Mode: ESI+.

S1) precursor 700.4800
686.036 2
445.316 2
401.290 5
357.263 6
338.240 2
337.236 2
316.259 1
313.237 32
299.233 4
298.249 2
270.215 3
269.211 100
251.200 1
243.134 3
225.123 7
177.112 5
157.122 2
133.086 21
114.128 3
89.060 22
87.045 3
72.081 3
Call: Low-mass fragments fit 133.086 C6H13O3+, 89.060 C4H9O2+. tR 2567 s.

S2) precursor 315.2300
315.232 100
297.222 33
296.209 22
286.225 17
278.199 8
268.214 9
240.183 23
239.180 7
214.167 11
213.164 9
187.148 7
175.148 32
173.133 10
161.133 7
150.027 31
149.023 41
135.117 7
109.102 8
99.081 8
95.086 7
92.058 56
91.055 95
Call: Low-mass fragments fit 173.133 C13H17+, 161.133 C12H17+, 135.117 C10H15+, 109.102 C8H13+, 99.081 C6H11O+, 95.086 C7H11+, 91.055 C7H7+. tR 2572 s.

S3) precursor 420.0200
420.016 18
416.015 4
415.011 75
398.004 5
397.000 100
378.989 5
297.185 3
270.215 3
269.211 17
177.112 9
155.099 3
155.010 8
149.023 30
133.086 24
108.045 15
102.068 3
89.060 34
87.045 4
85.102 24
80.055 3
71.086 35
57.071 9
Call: Low-mass fragments fit 133.086 C6H13O3+, 108.045 C6H6NO+, 89.060 C4H9O2+, 85.102 C6H13+, 71.086 C5H11+. tR 2575 s.

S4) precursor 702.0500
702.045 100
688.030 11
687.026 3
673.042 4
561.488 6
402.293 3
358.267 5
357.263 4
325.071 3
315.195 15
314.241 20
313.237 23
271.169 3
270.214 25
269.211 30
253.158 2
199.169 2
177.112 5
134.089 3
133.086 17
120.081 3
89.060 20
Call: Low-mass fragments fit 133.086 C6H13O3+, 120.081 C8H10N+, 89.060 C4H9O2+. tR 2578 s.

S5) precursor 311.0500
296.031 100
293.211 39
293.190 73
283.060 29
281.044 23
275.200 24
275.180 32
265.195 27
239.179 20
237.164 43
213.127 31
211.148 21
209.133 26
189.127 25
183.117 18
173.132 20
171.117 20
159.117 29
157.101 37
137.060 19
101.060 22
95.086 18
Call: Low-mass fragments fit 101.060 C5H9O2+, 95.086 C7H11+. tR 2582 s.

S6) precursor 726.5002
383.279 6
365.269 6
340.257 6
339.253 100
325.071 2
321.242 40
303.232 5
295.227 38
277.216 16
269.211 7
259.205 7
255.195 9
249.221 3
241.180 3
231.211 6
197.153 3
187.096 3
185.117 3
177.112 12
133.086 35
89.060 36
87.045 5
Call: Ion C36H72NO13+, likely [M+NH4]+ of C36H68O13; structure open. Confidence 0.83. tR 2584 s.
Assigned peaks: m/z 87.045 C4H7O2+; m/z 89.060 C4H9O2+; m/z 133.086 C6H13O3+; m/z 177.112 C8H17O4+; m/z 231.211 C17H27+; m/z 255.195 C15H27O3+; m/z 259.205 C18H27O+; m/z 269.211 C16H29O3+; m/z 277.216 C18H29O2+; m/z 295.227 C18H31O3+; m/z 303.232 C20H31O2+; m/z 321.242 C20H33O3+; m/z 339.253 C20H35O4+; m/z 365.269 C22H37O4+; m/z 383.279 C22H39O5+

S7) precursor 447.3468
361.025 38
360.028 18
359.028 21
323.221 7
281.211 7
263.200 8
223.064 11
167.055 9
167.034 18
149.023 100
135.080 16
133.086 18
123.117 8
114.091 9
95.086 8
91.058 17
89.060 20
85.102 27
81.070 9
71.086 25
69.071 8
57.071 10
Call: Ion C28H47O4+, likely [M+H]+ of C28H46O4; structure open. Class: Benzene and substituted derivatives. Confidence 0.82. tR 2588 s.
Assigned peaks: m/z 57.071 C4H9+; m/z 69.071 C5H9+; m/z 71.086 C5H11+; m/z 81.070 C6H9+; m/z 85.102 C6H13+; m/z 95.086 C7H11+; m/z 123.117 C9H15+; m/z 135.080 C9H11O+; m/z 149.023 C8H5O3+; m/z 167.034 C8H7O4+; m/z 281.211 C17H29O3+
Possible structures for C28H46O4 [M+H]+ (probability): C=CC(C)(C)OC(=O)CC(C)C1CCC2C3CCC4CC(O)CCC4(C)C3CC(O)C12C (0.06); bis(2-propylheptyl) benzene-1,2-dicarboxylate, CCCCCC(CCC)COC(=O)c1ccccc1C(=O)OCC(CCC)CCCCC (0.05); none of these (0.89)

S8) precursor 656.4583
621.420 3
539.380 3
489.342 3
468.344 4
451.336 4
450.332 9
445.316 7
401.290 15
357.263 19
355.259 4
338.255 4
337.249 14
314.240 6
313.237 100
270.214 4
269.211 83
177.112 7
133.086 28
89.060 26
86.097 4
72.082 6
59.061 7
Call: Ion C32H66NO12+, likely [M+NH4]+ of C32H62O12; structure open. Confidence 0.89. tR 2590 s.
Assigned peaks: m/z 89.060 C4H9O2+; m/z 133.086 C6H13O3+; m/z 177.112 C8H17O4+; m/z 269.211 C16H29O3+; m/z 313.237 C18H33O4+; m/z 357.263 C20H37O5+
Possible structures for C32H62O12 [M+NH4]+ (probability): O=C(O)CCCCCCCCCCCCCCC(=O)OCCOCCOCCOCCOCCOCCOCCOCCO (in silico) (0.16); none of these (0.84)

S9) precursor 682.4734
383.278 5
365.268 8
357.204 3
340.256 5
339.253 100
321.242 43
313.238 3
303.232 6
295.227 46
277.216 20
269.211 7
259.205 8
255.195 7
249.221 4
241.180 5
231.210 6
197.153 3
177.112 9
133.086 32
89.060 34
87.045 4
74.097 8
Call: Ion C34H68NO12+, likely [M+NH4]+ of C34H64O12; structure open. Confidence 0.88. tR 2593 s.
Assigned peaks: m/z 89.060 C4H9O2+; m/z 133.086 C6H13O3+; m/z 177.112 C8H17O4+; m/z 231.210 C17H27+; m/z 249.221 C17H29O+; m/z 269.211 C16H29O3+; m/z 277.216 C18H29O2+; m/z 295.227 C18H31O3+; m/z 303.232 C20H31O2+; m/z 321.242 C20H33O3+; m/z 339.253 C20H35O4+; m/z 365.268 C22H37O4+

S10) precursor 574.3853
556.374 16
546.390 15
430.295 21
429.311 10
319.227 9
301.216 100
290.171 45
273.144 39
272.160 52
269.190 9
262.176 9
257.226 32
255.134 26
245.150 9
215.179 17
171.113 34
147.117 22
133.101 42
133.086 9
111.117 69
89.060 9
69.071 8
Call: Ion formula probably C32H52N3O6+. Confidence 0.83. tR 2594 s.
Assigned peaks: m/z 69.071 C5H9+; m/z 111.117 C8H15+; m/z 133.101 C10H13+; m/z 147.117 C11H15+; m/z 171.113 C8H15N2O2+; m/z 215.179 C16H23+; m/z 245.150 C11H21N2O4+; m/z 255.134 C12H19N2O4+; m/z 257.226 C19H29+; m/z 262.176 C11H24N3O4+; m/z 269.190 C19H25O+; m/z 272.160 C12H22N3O4+; m/z 273.144 C12H21N2O5+; m/z 290.171 C12H24N3O5+; m/z 429.311 C26H41N2O3+; m/z 546.390 C31H52N3O5+ loss of CO; m/z 556.374 C32H50N3O5+ loss of H2O

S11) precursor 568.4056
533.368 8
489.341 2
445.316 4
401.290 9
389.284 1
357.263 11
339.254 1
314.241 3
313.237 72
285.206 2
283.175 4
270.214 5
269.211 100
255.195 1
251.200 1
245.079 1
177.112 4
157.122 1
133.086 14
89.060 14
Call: Ion formula probably C28H58NO10+. Confidence 0.69. tR 2598 s.
Assigned peaks: m/z 89.060 C4H9O2+; m/z 133.086 C6H13O3+; m/z 269.211 C16H29O3+; m/z 533.368 C28H53O9+ loss of H2O + NH3

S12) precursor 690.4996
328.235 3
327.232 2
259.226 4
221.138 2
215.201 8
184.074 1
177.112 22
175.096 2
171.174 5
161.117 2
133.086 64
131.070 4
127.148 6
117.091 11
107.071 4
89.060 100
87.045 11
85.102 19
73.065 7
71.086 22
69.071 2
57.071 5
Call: Tentatively CCCCCCCCCOCCOCCOCCOCCOCCOCCOCCOCCOCCOCCOCCOCCO (C33H68O13, [M+NH4]+). Class: Organooxygen compounds. Confidence 0.53. tR 2599 s.
Assigned peaks: m/z 57.071 C4H9+; m/z 71.086 C5H11+; m/z 73.065 C4H9O+; m/z 85.102 C6H13+; m/z 87.045 C4H7O2+; m/z 89.060 C4H9O2+; m/z 117.091 C6H13O2+; m/z 127.148 C9H19+; m/z 133.086 C6H13O3+; m/z 171.174 C11H23O+; m/z 177.112 C8H17O4+; m/z 215.201 C13H27O2+
Possible structures for C33H68O13 [M+NH4]+ (probability): CCCCCCCCCOCCOCCOCCOCCOCCOCCOCCOCCOCCOCCOCCOCCO (0.53); none of these (0.47)

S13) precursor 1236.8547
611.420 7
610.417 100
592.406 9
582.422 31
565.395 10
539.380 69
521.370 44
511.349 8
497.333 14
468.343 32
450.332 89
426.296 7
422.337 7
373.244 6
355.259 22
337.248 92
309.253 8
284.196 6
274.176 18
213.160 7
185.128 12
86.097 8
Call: Ion C62H114N11O14+, likely [2M+NH4]+ of C31H55N5O7; structure open. Class: Peptidomimetics. This ion alone may not settle the call. Confidence 0.92. tR 2600 s.
Assigned peaks: m/z 86.097 C5H12N+; m/z 185.128 C9H17N2O2+; m/z 213.160 C11H21N2O2+; m/z 337.248 C17H31N5O2+•; m/z 426.296 C18H36N9O3+

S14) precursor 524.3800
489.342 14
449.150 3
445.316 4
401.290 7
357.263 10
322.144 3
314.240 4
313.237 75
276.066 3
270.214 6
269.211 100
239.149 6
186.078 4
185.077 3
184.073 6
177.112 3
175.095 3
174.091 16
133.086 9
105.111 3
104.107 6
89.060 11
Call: Ion C26H54NO9+, likely [M+NH4]+ of C26H50O9; structure open. Confidence 0.86. tR 2601 s.
Assigned peaks: m/z 89.060 C4H9O2+; m/z 133.086 C6H13O3+; m/z 174.091 C11H12NO+; m/z 239.149 C10H23O6+; m/z 269.211 C16H29O3+; m/z 489.342 C26H49O8+ loss of H2O + NH3

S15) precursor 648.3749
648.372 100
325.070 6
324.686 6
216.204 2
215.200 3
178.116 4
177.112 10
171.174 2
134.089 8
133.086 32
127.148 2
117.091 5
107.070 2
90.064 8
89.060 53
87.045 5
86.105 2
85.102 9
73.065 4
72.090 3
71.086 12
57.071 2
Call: Ranked ion formulas (unconfirmed): C35H54NO10+ 0.61. Assuming C35H54NO10+: peaks explained: 325.070 C18H13O6+, 215.200 C13H27O2+, 171.174 C11H23O+, 127.148 C9H19+, 117.091 C6H13O2+, 87.045 C4H7O2+, 85.102 C6H13+, 73.065 C4H9O+, 71.086 C5H11+, 57.071 C4H9+. tR 2602 s.

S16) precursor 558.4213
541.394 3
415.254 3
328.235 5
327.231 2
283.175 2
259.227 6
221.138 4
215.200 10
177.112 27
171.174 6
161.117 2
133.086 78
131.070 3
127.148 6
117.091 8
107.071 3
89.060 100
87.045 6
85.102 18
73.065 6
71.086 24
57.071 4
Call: Tentatively CCCCCCCCCOCCOCCOCCOCCOCCOCCOCCOCCOCCO (C27H56O10, [M+NH4]+). Class: Organooxygen compounds. Confidence 0.54. tR 2604 s.
Assigned peaks: m/z 71.086 C5H11+; m/z 73.065 C4H9O+; m/z 85.102 C6H13+; m/z 87.045 C4H7O2+; m/z 89.060 C4H9O2+; m/z 117.091 C6H13O2+; m/z 127.148 C9H19+; m/z 133.086 C6H13O3+; m/z 171.174 C11H23O+; m/z 177.112 C8H17O4+; m/z 215.200 C13H27O2+; m/z 259.227 C15H31O3+
Possible structures for C27H56O10 [M+NH4]+ (probability): CCCCCCCCCOCCOCCOCCOCCOCCOCCOCCOCCOCCO (0.54); none of these (0.46)

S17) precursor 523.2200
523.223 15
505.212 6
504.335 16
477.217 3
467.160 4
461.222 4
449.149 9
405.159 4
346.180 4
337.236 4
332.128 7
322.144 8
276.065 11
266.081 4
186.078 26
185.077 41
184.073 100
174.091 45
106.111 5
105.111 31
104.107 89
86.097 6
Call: Low-mass fragments fit 104.107 C5H14NO+, 86.097 C5H12N+. Ranked ion formulas (unconfirmed): C25H36N2O8P+ 0.10. tR 2604 s.

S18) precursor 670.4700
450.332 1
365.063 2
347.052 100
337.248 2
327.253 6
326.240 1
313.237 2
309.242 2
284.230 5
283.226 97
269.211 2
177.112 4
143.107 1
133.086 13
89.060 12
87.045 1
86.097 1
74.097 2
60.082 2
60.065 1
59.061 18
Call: Low-mass fragments fit 133.086 C6H13O3+, 89.060 C4H9O2+, 59.061 C2H7N2+. tR 2607 s.

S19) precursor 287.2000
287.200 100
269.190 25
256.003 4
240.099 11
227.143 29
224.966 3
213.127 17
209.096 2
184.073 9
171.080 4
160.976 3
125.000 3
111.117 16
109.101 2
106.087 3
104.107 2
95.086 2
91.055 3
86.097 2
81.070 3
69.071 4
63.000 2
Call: Precursor loses H2O to 269.190. Low-mass fragments fit 111.117 C8H15+, 109.101 C8H13+, 95.086 C7H11+, 91.055 C7H7+, 86.097 C5H12N+, 81.070 C6H9+, 69.071 C5H9+. tR 2608 s.

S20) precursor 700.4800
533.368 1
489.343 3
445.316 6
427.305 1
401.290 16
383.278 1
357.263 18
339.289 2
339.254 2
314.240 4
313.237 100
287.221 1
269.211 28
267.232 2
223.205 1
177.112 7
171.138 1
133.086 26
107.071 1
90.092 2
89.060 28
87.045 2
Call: Low-mass fragments fit 133.086 C6H13O3+, 89.060 C4H9O2+. tR 2616 s.

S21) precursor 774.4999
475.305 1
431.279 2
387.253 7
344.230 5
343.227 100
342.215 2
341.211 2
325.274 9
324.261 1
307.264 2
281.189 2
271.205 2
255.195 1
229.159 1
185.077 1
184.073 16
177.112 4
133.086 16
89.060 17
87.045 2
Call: Low-mass fragments fit 133.086 C6H13O3+, 89.060 C4H9O2+. tR 2618 s.

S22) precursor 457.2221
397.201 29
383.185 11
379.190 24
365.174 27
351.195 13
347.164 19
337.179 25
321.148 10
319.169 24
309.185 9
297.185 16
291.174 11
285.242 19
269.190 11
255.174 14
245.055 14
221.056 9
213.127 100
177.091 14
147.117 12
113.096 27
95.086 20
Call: Low-mass fragments fit 147.117 C11H15+, 113.096 C7H13O+, 95.086 C7H11+. tR 2620 s.

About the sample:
Source: Aspergillus nidulans
Acquired on: Q Exactive
Preparation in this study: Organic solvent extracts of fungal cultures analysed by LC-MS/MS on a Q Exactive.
Study design: Aspergillus nidulans wild type is compared with a strain in which the histone deacetylase RpdA is knocked down, to see how HDAC loss changes the secondary metabolome. Three biological replicates of each strain were extracted with organic solvent.
Extract: organic solvent extract
Strain: FGSC A4
Genotype: wild type
Project: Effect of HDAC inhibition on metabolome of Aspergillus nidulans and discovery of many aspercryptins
Keywords: HDAC inhibition, natural products, Secondary Metabolites, aspercryptin, fellutamide
